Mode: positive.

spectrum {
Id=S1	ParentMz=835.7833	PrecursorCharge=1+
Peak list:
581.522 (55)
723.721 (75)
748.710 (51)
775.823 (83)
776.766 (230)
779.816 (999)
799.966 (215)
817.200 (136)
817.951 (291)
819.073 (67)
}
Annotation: Best ion formula, uncertain: C52H103N2O5+. This ion alone may not settle the call. RT = 4143 s

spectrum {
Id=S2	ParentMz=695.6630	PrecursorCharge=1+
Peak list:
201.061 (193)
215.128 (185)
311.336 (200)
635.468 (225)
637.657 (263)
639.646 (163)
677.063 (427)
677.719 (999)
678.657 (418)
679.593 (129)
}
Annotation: Best ion formula, uncertain: C43H87N2O4+. This ion alone may not settle the call. RT = 4184 s

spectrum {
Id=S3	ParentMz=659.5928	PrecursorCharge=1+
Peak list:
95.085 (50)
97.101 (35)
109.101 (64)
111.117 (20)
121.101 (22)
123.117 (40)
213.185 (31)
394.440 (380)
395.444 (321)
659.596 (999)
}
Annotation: Best ion formula, uncertain: C41H80NaO4+. This ion alone may not settle the call. RT = 4188 s

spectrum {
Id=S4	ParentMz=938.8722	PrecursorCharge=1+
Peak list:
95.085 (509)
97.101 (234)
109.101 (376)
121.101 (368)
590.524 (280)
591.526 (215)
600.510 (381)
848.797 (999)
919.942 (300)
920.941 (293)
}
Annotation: Small ions: 121.101 C9H13+, 109.101 C8H13+, 97.101 C7H13+, 95.085 C7H11+. RT = 4206 s

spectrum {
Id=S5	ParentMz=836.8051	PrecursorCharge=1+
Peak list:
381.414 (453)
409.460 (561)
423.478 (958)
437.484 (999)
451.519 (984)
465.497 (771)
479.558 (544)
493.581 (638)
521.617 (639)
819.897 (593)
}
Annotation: Best ion formula, uncertain: C53H106NO5+. A better scan would help confirm this. Much of the strong signal is not assigned to this ion. RT = 4225 s

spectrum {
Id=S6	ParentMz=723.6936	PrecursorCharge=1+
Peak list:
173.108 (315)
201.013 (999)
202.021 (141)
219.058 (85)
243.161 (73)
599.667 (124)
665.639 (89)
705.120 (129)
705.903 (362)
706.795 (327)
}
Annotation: Best ion formula, uncertain: C45H91N2O4+. This ion alone may not settle the call. RT = 4245 s

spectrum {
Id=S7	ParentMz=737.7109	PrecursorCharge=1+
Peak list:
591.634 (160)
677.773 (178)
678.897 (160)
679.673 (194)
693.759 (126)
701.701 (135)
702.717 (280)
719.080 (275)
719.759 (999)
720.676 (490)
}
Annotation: Best ion formula, uncertain: C46H93N2O4+. This ion alone may not settle the call. RT = 4263 s

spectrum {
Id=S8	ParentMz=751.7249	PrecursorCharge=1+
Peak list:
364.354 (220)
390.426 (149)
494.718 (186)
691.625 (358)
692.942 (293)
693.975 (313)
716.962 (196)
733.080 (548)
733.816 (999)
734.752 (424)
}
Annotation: Best ion formula, uncertain: C47H95N2O4+. This ion alone may not settle the call. RT = 4293 s

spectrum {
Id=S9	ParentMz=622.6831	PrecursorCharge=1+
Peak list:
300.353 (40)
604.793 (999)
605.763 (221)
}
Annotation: Likely inorganic or metal-containing ion. Estimated probability 0.80. RT = 4308 s

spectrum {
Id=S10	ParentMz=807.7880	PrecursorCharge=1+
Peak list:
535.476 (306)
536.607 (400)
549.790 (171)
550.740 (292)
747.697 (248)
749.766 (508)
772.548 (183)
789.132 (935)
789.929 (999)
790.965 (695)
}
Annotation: Best ion formula, uncertain: C51H103N2O4+. This ion alone may not settle the call. RT = 4379 s

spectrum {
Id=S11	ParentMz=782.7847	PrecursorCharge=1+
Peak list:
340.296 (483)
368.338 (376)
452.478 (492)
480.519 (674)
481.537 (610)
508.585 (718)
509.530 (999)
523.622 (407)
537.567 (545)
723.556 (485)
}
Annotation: Best ion formula, uncertain: C50H102NO4+. The selected precursor is its M+2 isotope peak. RT = 4397 s

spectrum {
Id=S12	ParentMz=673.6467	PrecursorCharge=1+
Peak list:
149.006 (43)
219.267 (39)
233.226 (53) C17H29+
247.265 (56)
261.279 (50)
289.318 (46)
323.348 (67)
373.379 (550)
391.395 (999) C27H51O+
655.745 (110)
}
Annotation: Best ion formula, uncertain: C45H85O3+. Estimated probability 0.66. RT = 4442 s

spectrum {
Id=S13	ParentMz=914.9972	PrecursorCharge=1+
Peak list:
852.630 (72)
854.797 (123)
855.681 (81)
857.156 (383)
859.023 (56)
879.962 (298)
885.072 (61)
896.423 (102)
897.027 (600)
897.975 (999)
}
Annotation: Mass differences fit NH3 to 897.975, H2O + NH3 to 879.962. RT = 4513 s

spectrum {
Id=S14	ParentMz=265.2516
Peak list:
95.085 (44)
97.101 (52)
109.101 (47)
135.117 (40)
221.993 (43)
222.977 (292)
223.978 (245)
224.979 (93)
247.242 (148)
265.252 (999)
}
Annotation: Ion formula C18H33O+; adduct and structure open. RT = 4515 s

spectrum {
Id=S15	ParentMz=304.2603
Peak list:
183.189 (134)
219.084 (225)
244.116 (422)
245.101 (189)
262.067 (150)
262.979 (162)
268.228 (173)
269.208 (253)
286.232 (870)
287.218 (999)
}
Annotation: Best ion formula, uncertain: C18H35NNaO+. This ion alone may not settle the call. Much of the strong signal is not assigned to this ion. RT = 4620 s

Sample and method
Organism: Homo sapiens
Mass spectrometer: LTQ Orbitrap Velos
Material: Calu-3 2B4 cells
Treatment: MERS-CoV expressing RFP infection
Method: lipidomics, positive mode
Time: 18 hours
Data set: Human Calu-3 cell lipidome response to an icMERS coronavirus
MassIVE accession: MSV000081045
